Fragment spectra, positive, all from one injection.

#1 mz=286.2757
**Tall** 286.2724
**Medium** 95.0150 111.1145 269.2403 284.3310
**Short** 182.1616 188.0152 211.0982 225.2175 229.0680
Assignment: Ion formula probably C17H36NO2+. A better scan would help confirm this. tR 6.4 min.

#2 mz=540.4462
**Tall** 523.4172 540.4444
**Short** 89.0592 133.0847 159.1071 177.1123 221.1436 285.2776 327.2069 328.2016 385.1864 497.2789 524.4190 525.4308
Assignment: Likely formula C28H58O8 ([M+NH4]+, ion C28H62NO8+). A better scan would help confirm this. tR 7.2 min.
Fragment ions: 540.4444 C28H62NO8+ precursor | 523.4172 C28H59O8+ loss of NH3 | 285.2776 C18H37O2+
Possible structures for C28H58O8 [M+NH4]+ (probability): CCCCCCCCCCCCCCOCCOCCOCCOCCOCCOCCOCCO: 0.24 | something else: 0.76

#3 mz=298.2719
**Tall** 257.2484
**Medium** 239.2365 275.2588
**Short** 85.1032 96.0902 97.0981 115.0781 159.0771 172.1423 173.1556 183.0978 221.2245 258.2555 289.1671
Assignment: The ion is C18H36NO2+. A better scan would help confirm this. tR 7.5 min.
Fragment ions: 257.2484 C16H33O2+ loss of C2H3N | 239.2365 C16H31O+ loss of C2H5NO | 221.2245 C16H29+ loss of C2H7NO2

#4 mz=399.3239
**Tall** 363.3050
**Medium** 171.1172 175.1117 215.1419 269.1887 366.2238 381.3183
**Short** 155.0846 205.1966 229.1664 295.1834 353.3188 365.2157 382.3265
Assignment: Neutral losses: 2 H2O to 363.3050, CH2O2 to 353.3188. Fragments with one fitting formula: 171.1172 C13H15+. Formula: undetermined. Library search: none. tR 6.4 min.

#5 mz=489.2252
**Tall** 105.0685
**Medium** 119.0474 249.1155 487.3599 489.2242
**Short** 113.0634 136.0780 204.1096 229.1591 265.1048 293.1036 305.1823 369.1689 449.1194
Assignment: Ion formula probably C30H33O6+. This ion alone may not settle the call. tR 6.9 min.

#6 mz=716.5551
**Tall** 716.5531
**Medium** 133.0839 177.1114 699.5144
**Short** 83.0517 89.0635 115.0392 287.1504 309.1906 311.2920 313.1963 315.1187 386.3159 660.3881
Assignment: Ion formula probably C36H78NO12+. A better scan would help confirm this. tR 7.2 min.

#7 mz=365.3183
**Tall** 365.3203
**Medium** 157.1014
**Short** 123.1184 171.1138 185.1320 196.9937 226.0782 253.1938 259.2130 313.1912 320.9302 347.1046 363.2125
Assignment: Ion formula probably C25H42Na+. This ion alone may not settle the call. tR 7.0 min.

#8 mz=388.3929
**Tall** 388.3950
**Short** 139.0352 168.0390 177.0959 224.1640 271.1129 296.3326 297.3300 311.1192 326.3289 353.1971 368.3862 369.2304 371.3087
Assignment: Likely N-Benzyldimethylstearyl ammonium, CCCCCCCCCCCCCCCCCC[N+](C)(C)Cc1ccccc1 or a close isomer (C27H50N, [M]+). tR 7.1 min.

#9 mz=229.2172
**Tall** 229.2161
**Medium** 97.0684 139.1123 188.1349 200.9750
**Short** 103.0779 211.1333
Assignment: Ion formula probably C14H29O2+. A better scan would help confirm this. tR 6.9 min.

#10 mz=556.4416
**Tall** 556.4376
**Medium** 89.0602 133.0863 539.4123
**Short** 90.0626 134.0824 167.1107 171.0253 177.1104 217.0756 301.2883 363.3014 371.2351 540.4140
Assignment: Likely formula C28H58O9 ([M+NH4]+, ion C28H62NO9+). tR 6.6 min.

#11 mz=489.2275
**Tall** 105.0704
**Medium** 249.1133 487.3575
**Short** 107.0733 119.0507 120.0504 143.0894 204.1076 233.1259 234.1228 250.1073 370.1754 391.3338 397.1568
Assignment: Ion formula probably C30H33O6+. This ion alone may not settle the call. tR 6.9 min.
Fragment ions: 370.1754 C22H26O5+• | 249.1133 C14H17O4+ | 105.0704 C8H9+

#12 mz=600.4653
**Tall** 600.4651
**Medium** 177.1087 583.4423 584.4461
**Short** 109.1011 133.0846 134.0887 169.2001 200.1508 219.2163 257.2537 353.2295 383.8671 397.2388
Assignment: The ion is C30H66NO10+. A better scan would help confirm this. tR 6.6 min.

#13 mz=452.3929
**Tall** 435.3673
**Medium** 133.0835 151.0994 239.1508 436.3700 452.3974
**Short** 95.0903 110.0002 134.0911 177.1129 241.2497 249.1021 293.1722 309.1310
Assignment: Ion formula probably C24H54NO6+. This ion alone may not settle the call. tR 7.3 min.
Fragment ions: 452.3974 C24H54NO6+ precursor | 435.3673 C24H51O6+ loss of NH3 | 151.0994 C9H13NO+•

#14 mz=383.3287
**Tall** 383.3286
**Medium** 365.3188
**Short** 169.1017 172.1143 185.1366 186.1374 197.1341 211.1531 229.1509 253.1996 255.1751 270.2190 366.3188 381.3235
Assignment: Neutral losses: H2O to 365.3188. Fragments with one fitting formula: 169.1017 C13H13+. Formula: undetermined. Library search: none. tR 7.0 min.

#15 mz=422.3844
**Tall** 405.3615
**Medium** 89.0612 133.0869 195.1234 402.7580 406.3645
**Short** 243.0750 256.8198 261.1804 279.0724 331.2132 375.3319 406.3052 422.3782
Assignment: Ion formula probably C23H52NO5+. A better scan would help confirm this. tR 7.6 min.

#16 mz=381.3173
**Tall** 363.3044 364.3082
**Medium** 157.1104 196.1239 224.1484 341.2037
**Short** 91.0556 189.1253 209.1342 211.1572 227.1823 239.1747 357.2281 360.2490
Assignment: Ion formula probably C27H41O+. A better scan would help confirm this. Some main peaks are unassigned, so the spectrum may be mixed. tR 6.4 min.

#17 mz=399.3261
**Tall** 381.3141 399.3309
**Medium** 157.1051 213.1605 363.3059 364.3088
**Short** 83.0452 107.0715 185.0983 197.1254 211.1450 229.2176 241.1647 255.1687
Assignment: Neutral losses: H2O to 381.3141, 2 H2O to 363.3059. Ranked ion formulas (unconfirmed): C27H43O2+ 0.94. Under C27H43O2+: peaks explained: 381.3141 C27H41O+, 363.3059 C27H39+, 229.2176 C14H29O2+. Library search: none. tR 7.0 min.

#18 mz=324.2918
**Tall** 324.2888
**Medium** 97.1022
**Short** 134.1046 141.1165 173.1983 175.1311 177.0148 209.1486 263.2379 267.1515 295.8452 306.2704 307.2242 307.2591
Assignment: Ion formula probably C20H38NO2+. A better scan would help confirm this. tR 6.5 min.

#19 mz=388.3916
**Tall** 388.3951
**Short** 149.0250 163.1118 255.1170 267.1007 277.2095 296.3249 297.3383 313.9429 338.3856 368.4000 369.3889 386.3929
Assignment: Ion formula probably C27H50N+. tR 7.1 min.

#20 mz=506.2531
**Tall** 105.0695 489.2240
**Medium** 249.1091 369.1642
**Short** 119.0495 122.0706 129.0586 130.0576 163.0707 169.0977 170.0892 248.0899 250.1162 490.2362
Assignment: Neutral losses: NH3 to 489.2240. Fragments with one fitting formula: 105.0695 C8H9+. Formula: undetermined. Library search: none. tR 6.9 min.

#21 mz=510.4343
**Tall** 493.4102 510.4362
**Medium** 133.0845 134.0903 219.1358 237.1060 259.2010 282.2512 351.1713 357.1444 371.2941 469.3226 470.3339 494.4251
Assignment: The ion is C27H60NO7+. A better scan would help confirm this. tR 7.6 min.

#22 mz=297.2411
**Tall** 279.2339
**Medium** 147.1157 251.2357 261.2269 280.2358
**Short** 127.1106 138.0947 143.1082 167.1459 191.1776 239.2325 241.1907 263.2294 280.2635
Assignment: Likely formula C18H32O3 ([M+H]+, ion C18H33O3+). tR 6.3 min.

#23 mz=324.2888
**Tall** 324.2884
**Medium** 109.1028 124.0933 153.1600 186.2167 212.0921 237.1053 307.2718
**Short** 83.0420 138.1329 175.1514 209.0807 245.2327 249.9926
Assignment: The ion is C20H38NO2+. A better scan would help confirm this. Some main peaks are unassigned, so the spectrum may be mixed. tR 6.5 min.

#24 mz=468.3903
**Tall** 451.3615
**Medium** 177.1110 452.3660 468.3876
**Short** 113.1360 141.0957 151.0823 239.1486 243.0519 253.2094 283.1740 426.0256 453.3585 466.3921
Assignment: Likely formula C24H50O7 ([M+NH4]+, ion C24H54NO7+). A better scan would help confirm this. tR 6.6 min.
Fragment ions: 468.3876 C24H54NO7+ precursor | 451.3615 C24H51O7+ loss of NH3 | 283.1740 C12H27O7+ | 239.1486 C10H23O6+
Possible structures for C24H50O7 [M+NH4]+ (probability): Hexaethylene glycol monododecyl ether, CCCCCCCCCCCCOCCOCCOCCOCCOCCOCCO: 0.24 | something else: 0.76

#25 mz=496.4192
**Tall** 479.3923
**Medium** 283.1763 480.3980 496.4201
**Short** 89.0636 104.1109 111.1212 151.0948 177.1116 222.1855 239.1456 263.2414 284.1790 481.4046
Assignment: Tentatively 3,6,9,12,15,18-Hexaoxadotriacontan-1-ol, CCCCCCCCCCCCCCOCCOCCOCCOCCOCCOCCO or a related isomer (C26H54O7, [M+NH4]+). Likely class: Organooxygen compounds. tR 7.2 min.
Fragment ions: 496.4201 C26H58NO7+ precursor | 479.3923 C26H55O7+ loss of NH3 | 283.1763 C12H27O7+ | 222.1855 C14H24NO+
Possible structures for C26H54O7 [M+NH4]+ (probability): 3,6,9,12,15,18-Hexaoxadotriacontan-1-ol, CCCCCCCCCCCCCCOCCOCCOCCOCCOCCOCCO: 0.64 | something else: 0.36

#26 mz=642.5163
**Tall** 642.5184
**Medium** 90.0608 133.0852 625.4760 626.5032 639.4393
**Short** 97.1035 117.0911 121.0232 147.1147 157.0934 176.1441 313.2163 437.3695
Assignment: Ion formula probably C33H72NO10+. A better scan would help confirm this. tR 7.5 min.

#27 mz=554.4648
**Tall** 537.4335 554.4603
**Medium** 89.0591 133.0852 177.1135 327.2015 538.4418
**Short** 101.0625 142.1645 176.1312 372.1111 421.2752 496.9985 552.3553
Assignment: Ion formula probably C29H64NO8+. This ion alone may not settle the call. tR 7.5 min.
Fragment ions: 554.4603 C29H64NO8+ precursor | 537.4335 C29H61O8+ loss of NH3 | 327.2015 C14H31O8+

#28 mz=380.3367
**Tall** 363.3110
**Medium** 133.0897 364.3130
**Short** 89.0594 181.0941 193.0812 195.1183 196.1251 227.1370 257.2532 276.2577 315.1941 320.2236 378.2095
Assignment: Likely 3,6,9,12-Tetraoxatetracosan-1-ol, CCCCCCCCCCCCOCCOCCOCCOCCO or a close isomer (C20H42O5, [M+NH4]+). A better scan would help confirm this. tR 6.6 min.
Fragment ions: 363.3110 C20H43O5+ loss of NH3
Possible structures for C20H42O5 [M+NH4]+ (probability): 3,6,9,12-Tetraoxatetracosan-1-ol, CCCCCCCCCCCCOCCOCCOCCOCCO: 0.76 | something else: 0.24

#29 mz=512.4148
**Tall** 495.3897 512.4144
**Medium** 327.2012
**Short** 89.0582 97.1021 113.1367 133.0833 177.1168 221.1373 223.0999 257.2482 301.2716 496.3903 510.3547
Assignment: Likely formula C26H54O8 ([M+NH4]+, ion C26H58NO8+). A better scan would help confirm this. tR 6.6 min.
Fragment ions: 512.4144 C26H58NO8+ precursor | 495.3897 C26H55O8+ loss of NH3 | 327.2012 C14H31O8+ | 257.2482 C16H33O2+ | 221.1373 C10H21O5+ | 97.1021 C7H13+
Possible structures for C26H54O8 [M+NH4]+ (probability): Dodecylheptaglycol, CCCCCCCCCCCCOCCOCCOCCOCCOCCOCCOCCO: 0.33 | something else: 0.67

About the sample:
Source: Homo sapiens
Acquired on: maXis
Preparation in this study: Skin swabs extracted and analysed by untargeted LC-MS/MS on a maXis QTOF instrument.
Material: skin swab
Clinical group: psoriasis
Title: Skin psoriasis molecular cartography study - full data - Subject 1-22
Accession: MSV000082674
